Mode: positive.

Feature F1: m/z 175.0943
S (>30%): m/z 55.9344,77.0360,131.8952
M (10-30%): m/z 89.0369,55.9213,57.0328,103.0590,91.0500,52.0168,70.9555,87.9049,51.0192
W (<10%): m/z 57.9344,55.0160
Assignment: Fragments with one fitting formula: 57.0328 C3H5O+, 52.0168 C3H2N+. No confident formula. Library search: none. Observed at 0.9 min.

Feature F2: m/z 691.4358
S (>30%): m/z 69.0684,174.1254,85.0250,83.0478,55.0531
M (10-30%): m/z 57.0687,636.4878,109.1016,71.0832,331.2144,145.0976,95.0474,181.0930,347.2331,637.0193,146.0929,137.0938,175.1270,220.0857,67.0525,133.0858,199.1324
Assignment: Fragments with one fitting formula: 109.1016 C8H13+, 69.0684 C5H9+, 57.0687 C4H9+, 55.0531 C4H7+. No confident formula. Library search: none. Observed at 3.1 min.

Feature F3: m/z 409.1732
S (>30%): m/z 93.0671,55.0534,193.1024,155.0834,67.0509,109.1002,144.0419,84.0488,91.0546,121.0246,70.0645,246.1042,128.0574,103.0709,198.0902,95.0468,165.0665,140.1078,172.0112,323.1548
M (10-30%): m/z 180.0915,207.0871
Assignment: Fragments with one fitting formula: 140.1078 C8H14NO+, 91.0546 C7H7+, 70.0645 C4H8N+, 55.0534 C4H7+. No confident formula. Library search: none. Observed at 1.7 min.

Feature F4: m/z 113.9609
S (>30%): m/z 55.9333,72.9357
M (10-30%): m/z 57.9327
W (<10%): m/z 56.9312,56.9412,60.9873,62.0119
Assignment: Reads as inorganic or metal-containing ion. Observed at 0.5 min.

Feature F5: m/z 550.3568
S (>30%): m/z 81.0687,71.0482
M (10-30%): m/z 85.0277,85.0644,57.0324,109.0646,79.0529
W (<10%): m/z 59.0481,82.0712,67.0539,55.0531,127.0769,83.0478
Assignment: Tentative composition C27H52NO10+. Observed at 2.2 min.
Assigned peaks: m/z 55.0531 C4H7+ | m/z 57.0324 C3H5O+ | m/z 59.0481 C3H7O+ | m/z 67.0539 C5H7+ | m/z 71.0482 C4H7O+ | m/z 79.0529 C6H7+ | m/z 81.0687 C6H9+ | m/z 83.0478 C5H7O+ | m/z 85.0277 C4H5O2+ | m/z 85.0644 C5H9O+ | m/z 109.0646 C7H9O+

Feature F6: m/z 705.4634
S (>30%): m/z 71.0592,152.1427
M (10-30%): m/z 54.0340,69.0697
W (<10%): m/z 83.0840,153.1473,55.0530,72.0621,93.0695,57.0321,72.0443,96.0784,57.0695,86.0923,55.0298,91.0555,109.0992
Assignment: Fragments with one fitting formula: 83.0840 C6H11+, 72.0443 C3H6NO+, 71.0592 C3H7N2+, 69.0697 C5H9+, 57.0695 C4H9+, 57.0321 C3H5O+, 55.0530 C4H7+, 54.0340 C3H4N+. No confident formula. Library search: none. Observed at 2.8 min.

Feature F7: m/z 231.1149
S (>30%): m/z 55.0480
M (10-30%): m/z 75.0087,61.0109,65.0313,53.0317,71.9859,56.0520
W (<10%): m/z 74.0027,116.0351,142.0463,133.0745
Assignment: Tentative composition C16H16Na+. Another ion of the same compound would help confirm this. Much of the strong signal is not assigned to this ion. Observed at 1.5 min.

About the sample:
Organism: Antarctic bacteria
MS platform: Agilent QTOF
Medium: CGA
Dataset: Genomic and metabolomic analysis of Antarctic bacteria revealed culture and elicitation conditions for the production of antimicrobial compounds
